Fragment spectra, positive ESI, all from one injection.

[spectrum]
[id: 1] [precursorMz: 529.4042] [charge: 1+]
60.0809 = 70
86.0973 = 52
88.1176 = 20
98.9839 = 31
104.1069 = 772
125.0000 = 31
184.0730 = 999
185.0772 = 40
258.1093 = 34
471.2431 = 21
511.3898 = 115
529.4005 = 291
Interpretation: Losses from the precursor: H2O to 511.3898. Small ions: 104.1069 C5H14NO+, 86.0973 C5H12N+, 60.0809 C3H10N+. Often a marker: 104.1069 (choline); isomers are possible. Eluted at 3.6 min.

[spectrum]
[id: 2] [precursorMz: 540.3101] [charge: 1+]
86.0968 = 129 = C5H12N+
89.0615 = 71
96.0533 = 85
104.1068 = 464 = C5H14NO+
111.1138 = 78
146.9820 = 37 = C2H5NaO4P+
227.0931 = 21
373.1768 = 52
407.2973 = 62
459.1551 = 60
478.1106 = 68
481.2342 = 369 = C23H39NaO7P+
482.2330 = 84
540.3062 = 999 = precursor
Interpretation: Likely formula C26H48NO7P ([M+Na]+, ion C26H48NNaO7P+). Class: Glycerophospholipids. Eluted at 3.2 min.

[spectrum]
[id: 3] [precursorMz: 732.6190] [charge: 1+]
168.0770 = 90
221.1327 = 336 = C17H17+
221.9140 = 88
367.2356 = 126 = C20H33NO5+•
489.3614 = 66
661.5524 = 491 = C45H73O3+
672.5226 = 46
679.5632 = 999 = C45H75O4+
680.5703 = 135 = C45H76O4+•
697.5641 = 119
715.5118 = 70
Interpretation: Ion formula probably C45H82NO6+. A better scan would help confirm this. Eluted at 4.0 min.

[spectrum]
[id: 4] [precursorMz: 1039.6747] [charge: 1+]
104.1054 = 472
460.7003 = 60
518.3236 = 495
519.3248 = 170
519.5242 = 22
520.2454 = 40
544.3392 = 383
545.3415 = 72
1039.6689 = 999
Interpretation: Ion formula probably C52H101N2O14P2+. Another ion of the same compound would help confirm this. Eluted at 3.7 min.

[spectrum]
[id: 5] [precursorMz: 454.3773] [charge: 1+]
85.1013 = 158 = C6H13+
89.0590 = 483 = C4H9O2+
104.1062 = 430
133.0850 = 832 = C6H13O3+
279.1761 = 207
283.1665 = 40
297.1869 = 100
437.3476 = 999 = C23H49O7+
454.3745 = 164 = precursor
Interpretation: Ion formula probably C23H52NO7+. Eluted at 3.3 min.

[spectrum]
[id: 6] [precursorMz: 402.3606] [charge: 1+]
91.0527 = 100
95.0857 = 30
104.1064 = 168 = C5H14NO+
185.0788 = 55
283.2635 = 999 = C18H35O2+
293.2125 = 103
Interpretation: Ion formula probably C23H48NO4+. Eluted at 3.6 min.
Possible structures for C23H44O4 [M+NH4]+ (probability): 12-(oxan-2-yloxy)octadecanoic acid, CCCCCCC(CCCCCCCCCCC(=O)O)OC1CCCCO1: 20%; 2-(2-prop-2-enoxyethoxy)ethyl hexadecanoate, C=CCOCCOCCOC(=O)CCCCCCCCCCCCCCC: 4%; something else: 76%

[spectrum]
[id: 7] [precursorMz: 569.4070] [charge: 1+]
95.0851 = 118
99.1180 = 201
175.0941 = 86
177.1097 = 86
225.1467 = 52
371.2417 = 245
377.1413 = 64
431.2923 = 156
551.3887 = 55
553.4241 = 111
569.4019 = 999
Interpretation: Ion formula probably C30H58NaO8+. Another ion of the same compound would help confirm this. Eluted at 4.3 min.

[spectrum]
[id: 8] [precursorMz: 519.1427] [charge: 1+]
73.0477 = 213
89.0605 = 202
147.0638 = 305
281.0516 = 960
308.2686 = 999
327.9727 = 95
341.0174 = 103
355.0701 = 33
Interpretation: Reads as siloxane background ion. A better scan would help confirm this. Eluted at 4.0 min.

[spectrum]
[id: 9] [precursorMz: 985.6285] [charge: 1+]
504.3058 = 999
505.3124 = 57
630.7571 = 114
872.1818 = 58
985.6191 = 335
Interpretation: A weak lead: LPE 18:0, C23H48NO7P, [2M+Na]+. Another ion of the same compound would help confirm this. Eluted at 4.3 min.

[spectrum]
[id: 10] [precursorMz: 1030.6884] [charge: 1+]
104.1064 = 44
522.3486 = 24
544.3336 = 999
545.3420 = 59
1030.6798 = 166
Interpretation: Ion formula probably C48H103N3NaO14P2+. Another ion of the same compound would help confirm this. Some main peaks are unassigned, so the spectrum may be mixed. Eluted at 3.7 min.

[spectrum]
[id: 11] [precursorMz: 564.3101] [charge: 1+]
85.0983 = 52
86.0972 = 69 = C5H12N+
93.0697 = 48 = C7H9+
104.1082 = 474
146.9830 = 334 = C4H4O4P+
157.1010 = 112 = C12H13+
183.1151 = 97
216.9504 = 51 = C4H3NaO7P+
236.0378 = 44
316.0906 = 107 = C11H20NNaO6P+
333.1423 = 62 = C13H27NaO6P+
358.2472 = 104 = C17H38NNaO3P+
359.2607 = 143 = C26H33N+•
505.2305 = 999 = C25H39NaO7P+
505.2819 = 79
506.2337 = 146
537.2783 = 35
564.3138 = 230
Interpretation: A weak lead: LPC 20:5, C28H48NO7P, [M+Na]+. Eluted at 3.1 min.

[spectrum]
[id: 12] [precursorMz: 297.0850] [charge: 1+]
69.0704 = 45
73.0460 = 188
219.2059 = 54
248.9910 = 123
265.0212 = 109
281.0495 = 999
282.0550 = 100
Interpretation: Reads as siloxane background ion. Eluted at 3.5 min.

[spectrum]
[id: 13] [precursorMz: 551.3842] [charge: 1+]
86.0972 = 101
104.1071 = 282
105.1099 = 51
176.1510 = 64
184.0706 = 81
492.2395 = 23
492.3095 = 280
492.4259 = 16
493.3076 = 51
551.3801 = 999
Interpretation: Small ions: 104.1071 C5H14NO+, 86.0972 C5H12N+. Often a marker: 104.1071 (choline); isomers are possible. Eluted at 3.6 min.

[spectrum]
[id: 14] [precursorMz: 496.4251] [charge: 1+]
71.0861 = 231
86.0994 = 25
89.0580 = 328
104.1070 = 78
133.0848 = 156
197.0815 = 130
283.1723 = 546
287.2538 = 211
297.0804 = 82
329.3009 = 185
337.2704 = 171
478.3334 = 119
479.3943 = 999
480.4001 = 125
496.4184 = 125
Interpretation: Ion formula probably C26H58NO7+. A better scan would help confirm this. Eluted at 4.0 min.

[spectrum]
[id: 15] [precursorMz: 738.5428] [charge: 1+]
67.0550 = 61 = C5H7+
89.0589 = 187 = C4H9O2+
117.0676 = 70
123.1174 = 40
133.0865 = 72 = C6H13O3+
209.1508 = 55
235.1659 = 57
289.2519 = 64 = C20H33O+
307.2643 = 999 = C20H35O2+
308.2671 = 37
337.2172 = 78 = C23H29O2+
643.4174 = 47
677.4873 = 59 = C36H69O11+
679.3629 = 29
721.5089 = 50 = C38H73O12+
738.5380 = 205 = precursor
Interpretation: [M+NH4]+ of C38H72O12; a weak lead is CCCCCC=CCC=CCCCCCCCC(=O)OCCOCCOCCOCCOCCOCCOCCOCCOCCOCCO or something close to it. Eluted at 3.7 min.
Possible structures for C38H72O12 [M+NH4]+ (probability): CCCCCC=CCC=CCCCCCCCC(=O)OCCOCCOCCOCCOCCOCCOCCOCCOCCOCCO: 69%; something else: 31%

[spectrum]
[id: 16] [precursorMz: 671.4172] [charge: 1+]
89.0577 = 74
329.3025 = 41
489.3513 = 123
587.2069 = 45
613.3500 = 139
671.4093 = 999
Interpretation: Ion formula probably C34H64KO10+. Another ion of the same compound would help confirm this. Eluted at 3.8 min.

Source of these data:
MS platform: 6560 Q-TOF LC/MS
Study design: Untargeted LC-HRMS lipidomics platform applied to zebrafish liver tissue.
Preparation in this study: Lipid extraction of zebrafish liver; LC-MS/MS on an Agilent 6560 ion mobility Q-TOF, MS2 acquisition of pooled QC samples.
This injection: run type: pooled QC
Data set: Lipidomics of zebrafish liver tissues
